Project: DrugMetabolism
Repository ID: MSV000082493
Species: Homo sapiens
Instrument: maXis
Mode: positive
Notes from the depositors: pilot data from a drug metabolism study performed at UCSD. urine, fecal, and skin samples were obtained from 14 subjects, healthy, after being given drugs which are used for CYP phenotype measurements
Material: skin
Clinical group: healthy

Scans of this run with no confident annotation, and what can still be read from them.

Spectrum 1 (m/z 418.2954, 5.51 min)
83.0815, 6
125.0947, 8 (C8H13O+)
133.0998, 4 (C10H13+)
138.0510, 18
139.1441, 6
172.1143, 5
172.9935, 4
190.1191, 7
200.1035, 7
218.1149, 77 (C13H16NO2+)
219.1214, 15
236.1274, 100 (C13H18NO3+)
237.1344, 15
244.1308, 6 (C15H18NO2+)
245.1333, 4
262.1441, 11 (C15H20NO3+)
276.1974, 5 (C17H26NO2+)
280.1150, 4
280.1561, 28
339.1665, 5
339.1960, 7
340.1866, 5
355.1953, 5
374.2711, 25 (C23H36NO3+ (loss of C2H4O))
385.1569, 4
399.3277, 5
399.3633, 14
418.2961, 10 (C25H40NO4+ (precursor))
What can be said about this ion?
Ion formula probably C25H40NO4+.

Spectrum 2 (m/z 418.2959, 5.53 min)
90.0581, 4
120.0410, 5
125.0940, 11 (C8H13O+)
126.0992, 8
135.1178, 5 (C10H15+)
138.0468, 4
180.0624, 4
181.1312, 4
192.1019, 4
201.1312, 5
216.1408, 4
217.8679, 6
218.1170, 28 (C13H16NO2+)
219.1185, 7
220.0998, 4
233.0372, 6
236.1267, 100 (C13H18NO3+)
237.1305, 16
245.1246, 4
262.1354, 11
276.1925, 8 (C17H26NO2+)
280.1571, 23
280.1898, 5 (C16H26NO3+)
339.1782, 6
341.1814, 4
374.2702, 17 (C23H36NO3+ (loss of C2H4O))
399.3554, 6
418.2985, 32
Best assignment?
Ion formula probably C25H40NO4+.

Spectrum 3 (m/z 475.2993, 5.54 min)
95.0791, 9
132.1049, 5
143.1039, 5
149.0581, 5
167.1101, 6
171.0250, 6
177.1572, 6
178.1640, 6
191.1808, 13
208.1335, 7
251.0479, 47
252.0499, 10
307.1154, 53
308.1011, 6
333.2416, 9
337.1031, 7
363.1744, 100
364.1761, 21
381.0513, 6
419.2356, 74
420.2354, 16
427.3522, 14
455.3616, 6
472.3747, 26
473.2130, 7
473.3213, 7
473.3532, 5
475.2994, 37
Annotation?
Composition C28H44O4P+; not identified further. This scan alone may not settle the call.

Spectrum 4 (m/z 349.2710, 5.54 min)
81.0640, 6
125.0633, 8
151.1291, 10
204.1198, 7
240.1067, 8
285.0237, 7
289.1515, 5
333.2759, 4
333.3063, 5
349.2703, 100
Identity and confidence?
Ion formula probably C22H37O3+. This scan alone may not settle the call.

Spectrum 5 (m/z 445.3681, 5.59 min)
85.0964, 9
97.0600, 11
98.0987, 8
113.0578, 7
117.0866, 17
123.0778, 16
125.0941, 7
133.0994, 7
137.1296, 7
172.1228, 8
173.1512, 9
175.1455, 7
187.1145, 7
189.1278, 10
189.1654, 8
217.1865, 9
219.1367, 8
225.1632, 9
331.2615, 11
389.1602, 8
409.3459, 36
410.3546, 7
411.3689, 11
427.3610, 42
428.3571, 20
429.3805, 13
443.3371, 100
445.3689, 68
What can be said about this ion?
Ion formula probably C29H49O3+.

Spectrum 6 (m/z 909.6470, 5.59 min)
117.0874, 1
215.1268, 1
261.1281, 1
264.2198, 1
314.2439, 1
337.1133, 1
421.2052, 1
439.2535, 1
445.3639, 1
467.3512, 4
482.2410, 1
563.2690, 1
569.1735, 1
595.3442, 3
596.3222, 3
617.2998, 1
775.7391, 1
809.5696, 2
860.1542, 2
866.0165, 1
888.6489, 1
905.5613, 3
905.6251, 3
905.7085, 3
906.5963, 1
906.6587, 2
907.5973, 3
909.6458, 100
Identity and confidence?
Ion formula probably C46H94NaO15+. This ion alone may not settle the call.

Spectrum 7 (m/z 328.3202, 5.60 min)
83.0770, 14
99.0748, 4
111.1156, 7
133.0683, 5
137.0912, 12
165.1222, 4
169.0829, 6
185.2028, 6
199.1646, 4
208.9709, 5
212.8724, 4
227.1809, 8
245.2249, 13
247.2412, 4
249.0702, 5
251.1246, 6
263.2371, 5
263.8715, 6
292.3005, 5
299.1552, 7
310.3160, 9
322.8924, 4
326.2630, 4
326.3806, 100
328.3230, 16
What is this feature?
Ion formula probably C20H42NO2+. Much of the strong signal is not assigned to this ion.

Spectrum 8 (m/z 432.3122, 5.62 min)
83.0818, 18
107.0779, 5
120.0418, 16
138.0515, 100
139.0564, 10
139.1107, 60 (C9H15O+)
150.1283, 5 (C10H16N+)
176.9815, 5
186.1220, 7
230.1261, 6
232.0811, 6
232.1318, 59 (C14H18NO2+)
250.1431, 91 (C14H20NO3+)
251.1505, 10
258.1501, 13 (C16H20NO2+)
276.0004, 5
276.1595, 8 (C16H22NO3+)
276.2035, 10
283.0780, 6
294.1667, 37 (C16H24NO4+)
295.1708, 9
388.2799, 14 (C24H38NO3+ (loss of C2H4O))
413.3422, 5
414.2954, 6 (C26H40NO3+ (loss of H2O))
414.3531, 6
430.2724, 6
430.3961, 5
432.3160, 20
Identity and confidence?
Ion formula probably C26H42NO4+. This scan alone may not settle the call.

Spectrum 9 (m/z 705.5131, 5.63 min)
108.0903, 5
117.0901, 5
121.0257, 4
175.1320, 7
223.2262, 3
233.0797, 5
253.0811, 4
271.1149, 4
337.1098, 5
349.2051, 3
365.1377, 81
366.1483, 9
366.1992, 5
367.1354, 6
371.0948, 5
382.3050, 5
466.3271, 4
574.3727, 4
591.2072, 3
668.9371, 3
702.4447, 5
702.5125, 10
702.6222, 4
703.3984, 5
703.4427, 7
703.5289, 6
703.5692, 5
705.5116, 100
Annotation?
Ion formula probably C36H74NaO11+. This ion alone may not settle the call.

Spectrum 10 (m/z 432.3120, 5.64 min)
120.0394, 7
138.0520, 47
139.1096, 22 (C9H15O+)
139.1460, 4
140.1116, 2
214.1233, 5 (C14H16NO+)
220.1286, 2
228.9967, 2
232.1315, 43 (C14H18NO2+)
250.1440, 100 (C14H20NO3+)
251.1501, 14
252.1542, 2
258.1490, 8 (C16H20NO2+)
275.1823, 2
276.1618, 11
276.1992, 10
294.1696, 18 (C16H24NO4+)
295.1756, 6
388.2868, 13 (C24H38NO3+ (loss of C2H4O))
432.3086, 17 (C26H42NO4+ (precursor))
What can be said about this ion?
Ion formula probably C26H42NO4+. This scan alone may not settle the call.

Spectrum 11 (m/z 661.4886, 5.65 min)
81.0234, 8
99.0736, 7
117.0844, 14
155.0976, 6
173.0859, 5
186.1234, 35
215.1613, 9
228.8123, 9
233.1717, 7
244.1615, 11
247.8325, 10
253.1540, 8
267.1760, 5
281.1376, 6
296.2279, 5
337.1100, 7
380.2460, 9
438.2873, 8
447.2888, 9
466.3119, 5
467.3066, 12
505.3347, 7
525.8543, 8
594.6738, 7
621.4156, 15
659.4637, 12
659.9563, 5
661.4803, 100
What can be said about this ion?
Composition C34H70NaO10+; not identified further. This ion alone may not settle the call.

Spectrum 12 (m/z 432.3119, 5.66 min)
83.0797, 4
95.0825, 2
120.0390, 5
138.0522, 29
139.1095, 16 (C9H15O+)
204.1354, 5
210.9888, 2
232.1314, 32 (C14H18NO2+)
233.1341, 7
250.1440, 100 (C14H20NO3+)
251.1443, 14
258.1477, 3
276.1582, 6 (C16H22NO3+)
276.1996, 6
292.1528, 3
294.1697, 32 (C16H24NO4+)
295.1710, 3
388.2862, 20 (C24H38NO3+ (loss of C2H4O))
389.2919, 5
395.3625, 5
395.4122, 3
396.3698, 4
413.3776, 24
414.3809, 11
432.3126, 21 (C26H42NO4+ (precursor))
Identity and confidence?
Ion formula probably C26H42NO4+. This scan alone may not settle the call.

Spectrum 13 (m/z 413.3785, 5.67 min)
84.0829, 5
109.0994, 9 (C8H13+)
120.0398, 6
135.1129, 8
138.0562, 9
147.1193, 9
149.1341, 8
150.1316, 7
151.1436, 10
159.1143, 6
161.1315, 11 (C12H17+)
173.1303, 9 (C13H17+)
179.1418, 5 (C12H19O+)
191.1397, 7
201.1550, 5
213.1666, 4
219.1758, 8
227.1821, 5
275.0657, 5
275.2712, 16 (C20H35+)
297.2523, 5
339.2977, 6
341.3235, 6
395.3691, 78 (C29H47+ (loss of H2O))
396.3713, 26
411.3098, 10
411.3680, 5
413.3776, 100 (C29H49O+ (precursor))
Best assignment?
Ion formula probably C29H49O+.
Candidates for C29H48O [M+H]+, with the chance of each: 24-Methylenelophenol, C=C(CCC(C)C1CCC2C3=CCC4C(C)C(O)CCC4(C)C3CCC21C)C(C)C 0.25 | 4,4-dimethyl-8,14-cholestadien-3beta-ol, CC(C)CCCC(C)C1CC=C2C3=C(CCC21C)C1(C)CCC(O)C(C)(C)C1CC3 0.12 | something else 0.63

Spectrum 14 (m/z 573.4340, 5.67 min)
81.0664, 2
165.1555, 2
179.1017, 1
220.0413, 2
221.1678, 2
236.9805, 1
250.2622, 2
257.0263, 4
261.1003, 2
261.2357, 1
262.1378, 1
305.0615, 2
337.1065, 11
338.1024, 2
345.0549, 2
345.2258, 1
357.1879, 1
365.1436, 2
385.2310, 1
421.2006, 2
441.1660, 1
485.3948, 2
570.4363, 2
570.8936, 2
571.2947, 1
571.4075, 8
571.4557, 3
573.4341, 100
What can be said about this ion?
Composition C30H62NaO8+; not identified further. This ion alone may not settle the call.

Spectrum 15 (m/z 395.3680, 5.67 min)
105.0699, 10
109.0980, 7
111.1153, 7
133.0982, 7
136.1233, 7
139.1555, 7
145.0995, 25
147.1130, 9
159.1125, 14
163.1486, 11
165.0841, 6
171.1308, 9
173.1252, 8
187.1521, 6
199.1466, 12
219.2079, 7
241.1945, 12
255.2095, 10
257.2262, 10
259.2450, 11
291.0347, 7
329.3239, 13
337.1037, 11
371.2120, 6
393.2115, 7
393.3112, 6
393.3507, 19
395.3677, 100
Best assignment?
Ion formula probably C29H47+. This scan alone may not settle the call.

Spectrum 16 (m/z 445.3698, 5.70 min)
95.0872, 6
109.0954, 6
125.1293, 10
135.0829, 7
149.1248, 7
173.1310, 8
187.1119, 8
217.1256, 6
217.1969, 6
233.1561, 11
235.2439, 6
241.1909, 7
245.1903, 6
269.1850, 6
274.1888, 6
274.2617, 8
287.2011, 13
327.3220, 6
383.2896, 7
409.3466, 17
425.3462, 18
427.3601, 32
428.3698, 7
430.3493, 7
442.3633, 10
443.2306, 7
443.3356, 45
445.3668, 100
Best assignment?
Composition C29H49O3+; not identified further. This scan alone may not settle the call.

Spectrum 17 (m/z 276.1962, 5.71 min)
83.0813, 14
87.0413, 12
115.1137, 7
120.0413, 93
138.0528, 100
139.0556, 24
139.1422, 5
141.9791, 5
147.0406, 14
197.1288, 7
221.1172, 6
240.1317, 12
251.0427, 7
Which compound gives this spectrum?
[M+H]+ of C17H25NO2; best candidate, uncertain: Menthyl anthranilate, CC1CCC(C(C)C)C(OC(=O)c2ccccc2N)C1. Much of the strong signal is not assigned to this ion.

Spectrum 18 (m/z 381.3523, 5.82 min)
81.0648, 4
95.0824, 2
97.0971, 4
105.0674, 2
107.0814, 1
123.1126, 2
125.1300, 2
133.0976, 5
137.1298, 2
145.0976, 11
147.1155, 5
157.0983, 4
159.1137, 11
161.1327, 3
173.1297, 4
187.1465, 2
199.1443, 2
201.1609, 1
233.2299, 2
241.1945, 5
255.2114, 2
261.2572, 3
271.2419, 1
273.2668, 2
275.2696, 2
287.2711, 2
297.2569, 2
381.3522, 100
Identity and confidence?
Composition C28H45+; not identified further.

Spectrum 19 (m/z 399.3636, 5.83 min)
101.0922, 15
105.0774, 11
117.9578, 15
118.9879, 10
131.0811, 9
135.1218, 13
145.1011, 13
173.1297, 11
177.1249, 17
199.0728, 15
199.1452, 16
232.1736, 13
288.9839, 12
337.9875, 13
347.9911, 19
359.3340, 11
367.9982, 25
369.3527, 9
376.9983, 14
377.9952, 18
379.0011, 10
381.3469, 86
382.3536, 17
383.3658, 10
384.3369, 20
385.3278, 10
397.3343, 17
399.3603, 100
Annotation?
Ion formula probably C28H47O+.
